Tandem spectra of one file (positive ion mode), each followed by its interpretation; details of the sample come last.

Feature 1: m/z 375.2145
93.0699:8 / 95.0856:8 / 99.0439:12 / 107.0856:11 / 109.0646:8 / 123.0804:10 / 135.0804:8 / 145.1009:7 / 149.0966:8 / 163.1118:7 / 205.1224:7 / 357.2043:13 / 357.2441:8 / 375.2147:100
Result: Ion formula probably C20H32NaO5+. Retention 234 s.
Peak formulas, by exact mass: m/z 93.0699 C7H9+; m/z 95.0856 C7H11+; m/z 99.0439 C5H7O2+; m/z 107.0856 C8H11+; m/z 109.0646 C7H9O+; m/z 123.0804 C8H11O+; m/z 135.0804 C9H11O+; m/z 145.1009 C11H13+; m/z 149.0966 C10H13O+; m/z 163.1118 C11H15O+; m/z 205.1224 C13H17O2+ (loss of C7H15NaO3); m/z 357.2043 C20H30NaO4+ (loss of H2O); m/z 375.2147 C20H32NaO5+ precursor

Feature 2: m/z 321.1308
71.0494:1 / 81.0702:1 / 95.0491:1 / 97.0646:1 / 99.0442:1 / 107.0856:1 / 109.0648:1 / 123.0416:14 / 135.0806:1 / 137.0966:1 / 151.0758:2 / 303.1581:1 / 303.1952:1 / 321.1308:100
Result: C15H22NaO6+; most likely C15H22O6 as [M+Na]+. No structure assigned. Retention 200 s.
Peak formulas, by exact mass: m/z 71.0494 C4H7O+; m/z 81.0702 C6H9+; m/z 95.0491 C6H7O+; m/z 97.0646 C6H9O+; m/z 99.0442 C5H7O2+; m/z 107.0856 C8H11+; m/z 109.0648 C7H9O+; m/z 123.0416 C5H8NaO2+ (loss of C10H14O4); m/z 135.0806 C9H11O+ (loss of C6H11NaO5); m/z 137.0966 C9H13O+ (loss of C6H9NaO5); m/z 151.0758 C9H11O2+ (loss of C6H11NaO4); m/z 321.1308 C15H22NaO6+ precursor

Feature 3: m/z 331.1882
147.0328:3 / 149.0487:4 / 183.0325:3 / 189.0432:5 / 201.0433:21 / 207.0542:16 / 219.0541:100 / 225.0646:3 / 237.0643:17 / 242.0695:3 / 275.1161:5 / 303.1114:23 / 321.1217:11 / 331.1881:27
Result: Ion formula C18H28NaO4+; adduct and structure open. Another ion of the same compound would help confirm this. Some main peaks are unassigned, so the spectrum may be mixed. Retention 263 s.

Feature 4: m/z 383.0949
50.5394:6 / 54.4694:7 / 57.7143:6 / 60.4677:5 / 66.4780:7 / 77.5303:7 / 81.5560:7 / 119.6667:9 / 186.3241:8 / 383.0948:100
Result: Ion formula probably C15H20NaO10+. A better scan would help confirm this. Retention 94 s.

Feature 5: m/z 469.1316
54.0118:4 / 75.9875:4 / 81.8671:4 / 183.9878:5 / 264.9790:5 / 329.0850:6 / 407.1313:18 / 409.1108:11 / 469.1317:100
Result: Ion formula probably C19H26NaO12+. Retention 118 s.
Ranked candidates for C19H26O12 [M+Na]+: 0.20 COc1cc(OC2OC(COC(=O)CC(C)(O)CC(=O)O)C(O)C(O)C2O)ccc1O; 0.80 none of these
Peak formulas, by exact mass: m/z 329.0850 C12H18NaO9+ (loss of C7H8O3); m/z 407.1313 C18H24NaO9+ (loss of CH2O3); m/z 409.1108 C17H22NaO10+ (loss of C2H4O2); m/z 469.1317 C19H26NaO12+ precursor

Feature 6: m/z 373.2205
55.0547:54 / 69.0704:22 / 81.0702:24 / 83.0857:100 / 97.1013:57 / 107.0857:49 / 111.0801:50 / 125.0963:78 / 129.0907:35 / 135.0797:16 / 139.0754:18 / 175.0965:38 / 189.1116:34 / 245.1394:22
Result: Ion formula probably C19H33O7+. Retention 271 s.
Peak formulas, by exact mass: m/z 55.0547 C4H7+; m/z 69.0704 C5H9+; m/z 81.0702 C6H9+; m/z 83.0857 C6H11+; m/z 97.1013 C7H13+; m/z 107.0857 C8H11+; m/z 111.0801 C7H11O+; m/z 125.0963 C8H13O+; m/z 129.0907 C7H13O2+; m/z 135.0797 C9H11O+; m/z 139.0754 C8H11O2+; m/z 175.0965 C8H15O4+ (loss of C11H18O3); m/z 189.1116 C9H17O4+ (loss of C10H16O3); m/z 245.1394 C12H21O5+ (loss of C7H12O2)

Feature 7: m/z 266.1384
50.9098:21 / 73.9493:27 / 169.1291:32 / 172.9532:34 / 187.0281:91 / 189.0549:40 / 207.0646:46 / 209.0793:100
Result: Ion formula probably C14H20NO4+. Some main peaks are unassigned, so the spectrum may be mixed. Retention 39 s.

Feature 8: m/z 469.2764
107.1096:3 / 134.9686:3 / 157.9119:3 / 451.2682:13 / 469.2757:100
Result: Ion formula probably C21H37N6O6+. Retention 167 s.

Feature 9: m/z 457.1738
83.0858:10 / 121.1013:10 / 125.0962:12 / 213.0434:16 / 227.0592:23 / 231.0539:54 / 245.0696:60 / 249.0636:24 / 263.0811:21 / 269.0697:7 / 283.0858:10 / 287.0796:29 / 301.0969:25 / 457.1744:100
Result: By mass alone: 125.0962 C8H13O+, 121.1013 C9H13+, 83.0858 C6H11+. Retention 227 s.

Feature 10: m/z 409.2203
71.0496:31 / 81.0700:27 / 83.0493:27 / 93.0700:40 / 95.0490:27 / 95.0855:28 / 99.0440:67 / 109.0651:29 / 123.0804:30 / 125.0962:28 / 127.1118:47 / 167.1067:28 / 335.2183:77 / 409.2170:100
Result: Ion formula probably C20H34NaO7+. Another ion of the same compound would help confirm this. Retention 233 s.
Peak formulas, by exact mass: m/z 71.0496 C4H7O+; m/z 81.0700 C6H9+; m/z 83.0493 C5H7O+; m/z 93.0700 C7H9+; m/z 95.0490 C6H7O+; m/z 95.0855 C7H11+; m/z 99.0440 C5H7O2+; m/z 109.0651 C7H9O+; m/z 123.0804 C8H11O+; m/z 125.0962 C8H13O+; m/z 127.1118 C8H15O+; m/z 167.1067 C10H15O2+; m/z 335.2183 C18H32NaO4+ (loss of C2H2O3); m/z 409.2170 C20H34NaO7+ precursor

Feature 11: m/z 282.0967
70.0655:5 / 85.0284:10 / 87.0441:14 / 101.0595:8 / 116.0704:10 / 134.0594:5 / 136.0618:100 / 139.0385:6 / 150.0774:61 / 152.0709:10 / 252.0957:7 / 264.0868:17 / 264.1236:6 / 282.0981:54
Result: Losses from the precursor: H2O to 264.0868. By mass alone: 152.0709 C8H10NO2+, 150.0774 C6H8N5+, 139.0385 C7H7O3+, 136.0618 C5H6N5+, 116.0704 C5H10NO2+, 101.0595 C5H9O2+, 87.0441 C4H7O2+, 85.0284 C4H5O2+. Possible markers: 136.0618 (protonated adenine). Retention 28 s.

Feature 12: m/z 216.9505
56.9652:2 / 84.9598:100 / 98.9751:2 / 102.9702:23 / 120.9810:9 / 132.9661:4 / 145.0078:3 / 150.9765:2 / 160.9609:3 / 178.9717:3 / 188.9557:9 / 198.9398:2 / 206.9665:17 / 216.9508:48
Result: Reads as inorganic or metal-containing ion. Retention 15 s.

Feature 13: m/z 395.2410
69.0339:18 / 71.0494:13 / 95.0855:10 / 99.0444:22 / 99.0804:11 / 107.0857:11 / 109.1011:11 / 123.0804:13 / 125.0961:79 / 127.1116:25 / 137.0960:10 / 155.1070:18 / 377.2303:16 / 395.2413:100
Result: Ion formula probably C22H35O6+. Retention 201 s.
Ranked candidates for C22H34O6 [M+H]+: 0.23 CC1(C)OC2(CCC(C)(C3CCC(C4(C)CCC(=O)O4)O3)O2)C2(C)CCC1O2; 0.77 none of these
Peak formulas, by exact mass: m/z 69.0339 C4H5O+; m/z 71.0494 C4H7O+; m/z 95.0855 C7H11+; m/z 99.0444 C5H7O2+; m/z 99.0804 C6H11O+; m/z 107.0857 C8H11+; m/z 109.1011 C8H13+; m/z 123.0804 C8H11O+; m/z 125.0961 C8H13O+; m/z 127.1116 C8H15O+; m/z 137.0960 C9H13O+; m/z 155.1070 C9H15O2+; m/z 395.2413 C22H35O6+ precursor

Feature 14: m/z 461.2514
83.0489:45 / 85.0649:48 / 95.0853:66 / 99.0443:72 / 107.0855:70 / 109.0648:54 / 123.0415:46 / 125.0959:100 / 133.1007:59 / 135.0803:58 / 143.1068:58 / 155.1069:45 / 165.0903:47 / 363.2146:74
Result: Ion formula probably C24H38NaO7+. Another ion of the same compound would help confirm this. Retention 244 s.
Peak formulas, by exact mass: m/z 83.0489 C5H7O+; m/z 85.0649 C5H9O+; m/z 95.0853 C7H11+; m/z 99.0443 C5H7O2+; m/z 107.0855 C8H11+; m/z 109.0648 C7H9O+; m/z 123.0415 C5H8NaO2+; m/z 125.0959 C8H13O+; m/z 133.1007 C10H13+; m/z 135.0803 C9H11O+; m/z 143.1068 C8H15O2+; m/z 155.1069 C9H15O2+; m/z 165.0903 C10H13O2+; m/z 363.2146 C19H32NaO5+ (loss of C5H6O2)

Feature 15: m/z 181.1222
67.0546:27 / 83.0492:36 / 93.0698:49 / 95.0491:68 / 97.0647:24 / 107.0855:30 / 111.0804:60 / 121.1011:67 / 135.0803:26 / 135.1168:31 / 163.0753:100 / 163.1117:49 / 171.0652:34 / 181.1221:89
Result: Ion formula C11H17O2+; adduct and structure open. Retention 189 s.
Peak formulas, by exact mass: m/z 67.0546 C5H7+ (loss of C6H10O2); m/z 83.0492 C5H7O+ (loss of C6H10O); m/z 93.0698 C7H9+ (loss of C4H8O2); m/z 95.0491 C6H7O+ (loss of C5H10O); m/z 97.0647 C6H9O+ (loss of C5H8O); m/z 107.0855 C8H11+ (loss of C3H6O2); m/z 111.0804 C7H11O+ (loss of C4H6O); m/z 121.1011 C9H13+ (loss of C2H4O2); m/z 135.0803 C9H11O+ (loss of C2H6O); m/z 135.1168 C10H15+ (loss of CH2O2); m/z 163.1117 C11H15O+ (loss of H2O); m/z 181.1221 C11H17O2+ precursor

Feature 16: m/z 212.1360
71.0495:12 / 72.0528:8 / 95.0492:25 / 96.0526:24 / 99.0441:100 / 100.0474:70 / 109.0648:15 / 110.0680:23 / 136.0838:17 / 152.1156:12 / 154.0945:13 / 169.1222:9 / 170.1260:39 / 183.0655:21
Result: Ion formula C12H19O3+; adduct and structure open. The selected precursor is its M+1 isotope peak. Retention 125 s.

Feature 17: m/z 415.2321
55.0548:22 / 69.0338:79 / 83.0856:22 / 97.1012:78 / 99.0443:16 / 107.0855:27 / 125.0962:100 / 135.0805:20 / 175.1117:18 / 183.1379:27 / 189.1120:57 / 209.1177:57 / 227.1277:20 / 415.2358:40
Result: C21H35O8+; most likely C21H34O8 as [M+H]+. No structure assigned. Retention 203 s.
Peak formulas, by exact mass: m/z 55.0548 C4H7+; m/z 69.0338 C4H5O+; m/z 83.0856 C6H11+; m/z 97.1012 C7H13+; m/z 99.0443 C5H7O2+; m/z 107.0855 C8H11+; m/z 125.0962 C8H13O+; m/z 135.0805 C9H11O+; m/z 175.1117 C12H15O+; m/z 183.1379 C11H19O2+; m/z 189.1120 C9H17O4+; m/z 209.1177 C12H17O3+; m/z 227.1277 C12H19O4+ (loss of C9H16O4); m/z 415.2358 C21H35O8+ precursor

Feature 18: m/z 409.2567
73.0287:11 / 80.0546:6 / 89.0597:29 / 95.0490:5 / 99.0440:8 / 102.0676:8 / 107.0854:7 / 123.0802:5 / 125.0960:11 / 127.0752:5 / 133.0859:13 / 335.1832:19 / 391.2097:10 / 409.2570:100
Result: By mass alone: 133.0859 C6H13O3+, 127.0752 C7H11O2+, 125.0960 C8H13O+, 123.0802 C8H11O+, 107.0854 C8H11+, 99.0440 C5H7O2+, 95.0490 C6H7O+, 89.0597 C4H9O2+, 73.0287 C3H5O2+. Possible markers: 133.0859 (polyethylene glycol unit), 89.0597 (polyethylene glycol unit). Retention 199 s.

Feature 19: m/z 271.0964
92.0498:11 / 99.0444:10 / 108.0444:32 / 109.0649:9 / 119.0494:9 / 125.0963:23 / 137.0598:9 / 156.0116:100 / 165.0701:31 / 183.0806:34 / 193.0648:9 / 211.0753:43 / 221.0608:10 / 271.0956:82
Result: C16H15O4+; most likely C16H14O4 as [M+H]+. No structure assigned. Retention 152 s.

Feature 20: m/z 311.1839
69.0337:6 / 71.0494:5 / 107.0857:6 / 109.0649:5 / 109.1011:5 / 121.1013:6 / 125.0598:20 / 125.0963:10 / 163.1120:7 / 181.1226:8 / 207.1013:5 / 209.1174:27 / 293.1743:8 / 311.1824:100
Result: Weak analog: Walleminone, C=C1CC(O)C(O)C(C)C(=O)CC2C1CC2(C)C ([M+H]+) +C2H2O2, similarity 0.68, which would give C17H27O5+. Losses from the precursor: H2O to 293.1743. By mass alone: 163.1120 C11H15O+, 125.0963 C8H13O+, 125.0598 C7H9O2+, 121.1013 C9H13+, 109.1011 C8H13+, 109.0649 C7H9O+, 107.0857 C8H11+, 71.0494 C4H7O+, 69.0337 C4H5O+. Retention 179 s.

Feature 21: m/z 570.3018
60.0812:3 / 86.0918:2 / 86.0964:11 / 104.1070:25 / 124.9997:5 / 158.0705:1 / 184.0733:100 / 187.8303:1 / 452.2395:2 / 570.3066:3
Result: Candidate ion formulas, none certain: C30H45NNaO8+ (91% of fragment height). By mass alone: 104.1070 C5H14NO+, 86.0964 C5H12N+. Possible markers: 104.1070 (choline). Retention 199 s.

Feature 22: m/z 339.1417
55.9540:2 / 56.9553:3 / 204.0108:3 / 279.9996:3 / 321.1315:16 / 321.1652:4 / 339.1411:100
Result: Ion formula probably C15H24NaO7+. A better scan would help confirm this. Retention 131 s.
Peak formulas, by exact mass: m/z 321.1315 C15H22NaO6+ (loss of H2O); m/z 339.1411 C15H24NaO7+ precursor

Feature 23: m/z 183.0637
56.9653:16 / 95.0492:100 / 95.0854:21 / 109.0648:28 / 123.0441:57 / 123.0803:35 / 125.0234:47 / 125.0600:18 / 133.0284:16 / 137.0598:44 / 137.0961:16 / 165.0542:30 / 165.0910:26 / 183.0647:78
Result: C9H11O4+; most likely C9H10O4 as [M+H]+. No structure assigned. Retention 30 s.
Peak formulas, by exact mass: m/z 95.0492 C6H7O+ (loss of C3H4O3); m/z 95.0854 C7H11+ (loss of C2O4); m/z 109.0648 C7H9O+ (loss of C2H2O3); m/z 123.0441 C7H7O2+ (loss of C2H4O2); m/z 125.0234 C6H5O3+ (loss of C3H6O); m/z 125.0600 C7H9O2+ (loss of C2H2O2); m/z 133.0284 C8H5O2+ (loss of CH6O2); m/z 137.0598 C8H9O2+ (loss of CH2O2); m/z 165.0542 C9H9O3+ (loss of H2O); m/z 183.0647 C9H11O4+ precursor

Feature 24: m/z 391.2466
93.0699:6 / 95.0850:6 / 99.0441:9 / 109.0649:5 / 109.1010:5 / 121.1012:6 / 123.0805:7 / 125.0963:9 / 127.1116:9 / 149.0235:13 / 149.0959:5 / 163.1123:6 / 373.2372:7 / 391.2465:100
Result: Candidate ion formulas, none certain: C23H35O5+ (77% of fragment height). Assuming C23H35O5+: fragments: 373.2372 C23H33O4+, 163.1123 C11H15O+, 149.0959 C10H13O+, 149.0235 C8H5O3+, 127.1116 C8H15O+, 125.0963 C8H13O+, 123.0805 C8H11O+, 121.1012 C9H13+, 109.1010 C8H13+, 109.0649 C7H9O+, 99.0441 C5H7O2+, 95.0850 C7H11+, 93.0699 C7H9+. Losses from the precursor: H2O to 373.2372. Retention 233 s.

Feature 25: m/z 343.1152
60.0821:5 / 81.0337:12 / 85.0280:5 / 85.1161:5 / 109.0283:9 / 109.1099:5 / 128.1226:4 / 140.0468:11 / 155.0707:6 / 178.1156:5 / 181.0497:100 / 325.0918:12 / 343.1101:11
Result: Candidate ion formulas, none certain: C12H24O9P+ (63% of fragment height); C17H20NaO6+ (63% of fragment height); C14H24KO7+ (63% of fragment height). If right, neutral C12H23O9P, [M+H]+. Assuming C12H24O9P+: fragment formulas: 181.0497 C9H9O4+, 155.0707 C8H11O3+, 109.0283 C6H5O2+, 85.0280 C4H5O2+, 81.0337 C5H5O+. Retention 93 s.

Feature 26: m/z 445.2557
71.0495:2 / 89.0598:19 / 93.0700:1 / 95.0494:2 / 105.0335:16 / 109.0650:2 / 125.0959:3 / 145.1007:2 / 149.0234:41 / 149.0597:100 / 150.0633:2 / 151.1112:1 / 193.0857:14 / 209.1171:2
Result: Candidate ion formulas, none certain: C19H42O9P+ (90% of fragment height). If right, neutral C19H41O9P, [M+H]+. Assuming C19H42O9P+: fragment formulas: 193.0857 C11H13O3+, 149.0597 C9H9O2+, 149.0234 C8H5O3+, 105.0335 C7H5O+, 89.0598 C4H9O2+. Retention 252 s.

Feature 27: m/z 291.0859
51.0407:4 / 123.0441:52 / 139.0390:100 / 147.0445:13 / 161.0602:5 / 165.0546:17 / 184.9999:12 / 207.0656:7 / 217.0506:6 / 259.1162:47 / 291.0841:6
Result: [M+H]+ of C15H14O6, probably epicatechin, Oc1cc(O)c2c(c1)OC(c1ccc(O)c(O)c1)C(O)C2. Class: Flavonoids. Retention 53 s.
Ranked candidates for C15H14O6 [M+H]+: 0.81 epicatechin, Oc1cc(O)c2c(c1)OC(c1ccc(O)c(O)c1)C(O)C2; 0.19 none of these
Peak formulas, by exact mass: m/z 123.0441 C7H7O2+ (loss of C8H8O4); m/z 139.0390 C7H7O3+ (loss of C8H8O3); m/z 147.0445 C9H7O2+ (loss of C6H8O4); m/z 161.0602 C10H9O2+ (loss of C5H6O4); m/z 165.0546 C9H9O3+ (loss of C6H6O3); m/z 207.0656 C11H11O4+ (loss of C4H4O2); m/z 291.0841 C15H15O6+ precursor

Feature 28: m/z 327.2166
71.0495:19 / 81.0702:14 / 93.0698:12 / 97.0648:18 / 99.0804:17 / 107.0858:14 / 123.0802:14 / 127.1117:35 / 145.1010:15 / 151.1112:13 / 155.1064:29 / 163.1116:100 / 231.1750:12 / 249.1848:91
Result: C18H31O5+; most likely C18H30O5 as [M+H]+. No structure assigned. Retention 219 s.
Peak formulas, by exact mass: m/z 71.0495 C4H7O+; m/z 81.0702 C6H9+; m/z 93.0698 C7H9+; m/z 97.0648 C6H9O+; m/z 99.0804 C6H11O+; m/z 107.0858 C8H11+; m/z 123.0802 C8H11O+; m/z 127.1117 C8H15O+; m/z 145.1010 C11H13+ (loss of C7H18O5); m/z 151.1112 C10H15O+ (loss of C8H16O4); m/z 155.1064 C9H15O2+ (loss of C9H16O3); m/z 163.1116 C11H15O+ (loss of C7H16O4); m/z 231.1750 C16H23O+ (loss of C2H8O4); m/z 249.1848 C16H25O2+ (loss of C2H6O3)

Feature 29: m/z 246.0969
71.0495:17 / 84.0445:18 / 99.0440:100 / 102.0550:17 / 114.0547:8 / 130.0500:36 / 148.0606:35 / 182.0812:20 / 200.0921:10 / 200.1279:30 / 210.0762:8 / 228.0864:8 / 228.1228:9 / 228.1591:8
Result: [M+H]+ of C10H15NO6, probably 2-(4-oxopentanoylamino)pentanedioic acid, CC(=O)CCC(=O)NC(CCC(=O)O)C(=O)O. Class: Carboxylic acids and derivatives. Retention 28 s.
Ranked candidates for C10H15NO6 [M+H]+: 0.72 2-(4-oxopentanoylamino)pentanedioic acid, CC(=O)CCC(=O)NC(CCC(=O)O)C(=O)O; 0.28 none of these
Peak formulas, by exact mass: m/z 71.0495 C4H7O+ from *CCC(C)=O; m/z 84.0445 C4H6NO+ (loss of C6H10O5); m/z 99.0440 C5H7O2+ from *C(=O)CCC(C)=O; m/z 102.0550 C4H8NO2+ (loss of C6H8O4); m/z 114.0547 C5H8NO2+ from *NC(=O)CCC(C)=O; m/z 130.0500 C5H8NO3+ (loss of C5H8O3); m/z 148.0606 C5H10NO4+ from *NC(CCC(=O)O)C(=O)O; m/z 182.0812 C9H12NO3+ (loss of CH2O2 + H2O); m/z 200.0921 C9H14NO4+ (loss of CH2O2); m/z 210.0762 C10H12NO4+ (loss of 2 H2O); m/z 228.0864 C10H14NO5+ (loss of H2O)

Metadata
Sample origin: Homo sapiens
MS platform: Q Exactive
Method: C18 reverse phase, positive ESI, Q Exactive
Extract: ethanol-water (1:1)
Treatment: bacteriophage therapy with antibiotics
Time: day 1
Clinical group: Staphylococcus aureus device infection
Material: nasal cavity swab
Title: Bacteriophage
